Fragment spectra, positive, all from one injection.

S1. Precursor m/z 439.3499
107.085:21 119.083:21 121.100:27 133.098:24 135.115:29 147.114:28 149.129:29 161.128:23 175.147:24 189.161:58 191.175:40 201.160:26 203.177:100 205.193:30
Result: Ranked ion formulas (unconfirmed): C25H47N2O4+ 0.20. Eluted at 11.5 min.

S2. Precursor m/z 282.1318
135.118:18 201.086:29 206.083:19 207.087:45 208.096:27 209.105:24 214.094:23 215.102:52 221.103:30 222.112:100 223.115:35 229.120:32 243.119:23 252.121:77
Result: Losses from the precursor: CH2O to 252.121, C2H4O2 to 222.112. Small ions: 135.118 C10H15+. Eluted at 11.6 min.

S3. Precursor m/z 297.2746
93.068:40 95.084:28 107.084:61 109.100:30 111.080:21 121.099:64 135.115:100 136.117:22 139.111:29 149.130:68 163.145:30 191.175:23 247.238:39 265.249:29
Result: Losses from the precursor: CH4O to 265.249. Eluted at 11.9 min.

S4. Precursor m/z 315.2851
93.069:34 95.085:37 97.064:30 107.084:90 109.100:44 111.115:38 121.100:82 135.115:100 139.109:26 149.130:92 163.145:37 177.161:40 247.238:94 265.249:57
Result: Best ion formula, uncertain: C19H39O3+. A better scan would help confirm this. Some main peaks are unassigned, so the spectrum may be mixed. Eluted at 12.0 min.

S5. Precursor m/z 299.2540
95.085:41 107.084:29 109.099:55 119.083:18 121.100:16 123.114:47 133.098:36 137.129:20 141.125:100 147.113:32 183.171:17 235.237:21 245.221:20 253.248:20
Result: Best ion formula, uncertain: C18H35O3+. A better scan would help confirm this. Some main peaks are unassigned, so the spectrum may be mixed. Eluted at 10.7 min.

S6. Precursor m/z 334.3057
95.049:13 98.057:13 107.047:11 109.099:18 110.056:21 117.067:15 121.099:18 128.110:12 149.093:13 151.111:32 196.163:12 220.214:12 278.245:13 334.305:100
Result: Losses from the precursor: C4H8 to 278.245. Eluted at 12.6 min.

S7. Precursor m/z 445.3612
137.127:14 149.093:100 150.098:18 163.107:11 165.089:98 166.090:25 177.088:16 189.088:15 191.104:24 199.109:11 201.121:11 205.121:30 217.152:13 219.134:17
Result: Ranked ion formulas (unconfirmed): C24H49N2O5+ 0.41. Eluted at 12.2 min.

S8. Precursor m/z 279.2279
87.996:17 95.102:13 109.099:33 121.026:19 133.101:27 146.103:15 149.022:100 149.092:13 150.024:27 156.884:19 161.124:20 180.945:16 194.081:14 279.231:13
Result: No confident match or formula. Eluted at 11.2 min.

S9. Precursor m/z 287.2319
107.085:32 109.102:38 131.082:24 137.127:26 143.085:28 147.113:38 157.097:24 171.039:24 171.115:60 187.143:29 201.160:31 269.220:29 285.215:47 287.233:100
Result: Losses from the precursor: H2O to 269.220. Ranked ion formulas (unconfirmed): C15H31N2O3+ 0.87. Top candidate: [M+H]+ of C15H30N2O3. Under C15H31N2O3+: fragments: 269.220 C15H29N2O2+, 201.160 C10H21N2O2+, 187.143 C9H19N2O2+, 171.115 C8H15N2O2+, 157.097 C7H13N2O2+, 147.113 C6H15N2O2+, 143.085 C11H11+, 131.082 C5H11N2O2+, 109.102 C8H13+, 107.085 C8H11+. Eluted at 11.5 min.

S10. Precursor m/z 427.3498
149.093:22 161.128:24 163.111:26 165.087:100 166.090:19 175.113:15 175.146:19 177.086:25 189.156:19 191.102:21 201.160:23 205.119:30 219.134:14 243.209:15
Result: Ranked ion formulas (unconfirmed): C24H47N2O4+ 0.82. Top candidate: [M+H]+ of C24H46N2O4. Under C24H47N2O4+: main product ions: 243.209 C13H27N2O2+, 219.134 C9H19N2O4+, 205.119 C8H17N2O4+, 201.160 C10H21N2O2+, 191.102 C7H15N2O4+, 177.086 C6H13N2O4+, 175.146 C13H19+, 175.113 C12H15O+, 165.087 C5H13N2O4+, 163.111 C11H15O+, 161.128 C7H17N2O2+, 149.093 C5H13N2O3+. Eluted at 12.1 min.

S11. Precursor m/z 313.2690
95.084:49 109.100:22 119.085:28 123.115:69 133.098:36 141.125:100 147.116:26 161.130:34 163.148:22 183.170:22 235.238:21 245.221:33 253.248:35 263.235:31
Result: Likely formula C19H36O3 ([M+H]+, ion C19H37O3+). Class: Fatty Acyls. Eluted at 12.2 min.
Annotated peaks: 95.084: C7H11+; 109.100: C8H13+; 119.085: C9H11+ (C10H26O3 lost); 123.115: C9H15+ (C10H22O3 lost); 147.116: C11H15+ (C8H22O3 lost); 163.148: C12H19+ (C7H18O3 lost); 263.235: C18H31O+ (CH6O2 lost)

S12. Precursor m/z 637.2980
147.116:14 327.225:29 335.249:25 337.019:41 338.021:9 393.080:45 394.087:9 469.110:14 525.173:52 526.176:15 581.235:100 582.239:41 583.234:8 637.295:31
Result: Losses from the precursor: C4H8 to 581.235. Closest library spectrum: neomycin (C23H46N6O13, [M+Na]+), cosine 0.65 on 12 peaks; too weak to name it. Eluted at 12.3 min.

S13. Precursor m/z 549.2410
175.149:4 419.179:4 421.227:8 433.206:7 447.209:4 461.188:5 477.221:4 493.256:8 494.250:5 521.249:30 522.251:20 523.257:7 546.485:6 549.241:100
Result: Losses from the precursor: CO to 521.249. Eluted at 11.5 min.

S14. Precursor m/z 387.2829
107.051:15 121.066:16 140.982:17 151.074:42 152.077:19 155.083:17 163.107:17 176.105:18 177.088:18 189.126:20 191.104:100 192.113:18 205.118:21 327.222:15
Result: Ranked ion formulas (unconfirmed): C20H39N2O5+ 0.12. Eluted at 11.1 min.

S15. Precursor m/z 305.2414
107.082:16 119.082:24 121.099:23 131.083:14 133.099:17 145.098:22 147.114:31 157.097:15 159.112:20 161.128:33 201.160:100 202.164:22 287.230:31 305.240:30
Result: Best ion formula, uncertain: C18H34NaO2+. This ion alone may not settle the call. Eluted at 10.6 min.

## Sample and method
Organism: Homo sapiens
Acquired on: maXis
Study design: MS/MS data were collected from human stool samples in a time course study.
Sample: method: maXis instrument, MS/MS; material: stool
Data set: Human Stool Study from Human Stool
Accession: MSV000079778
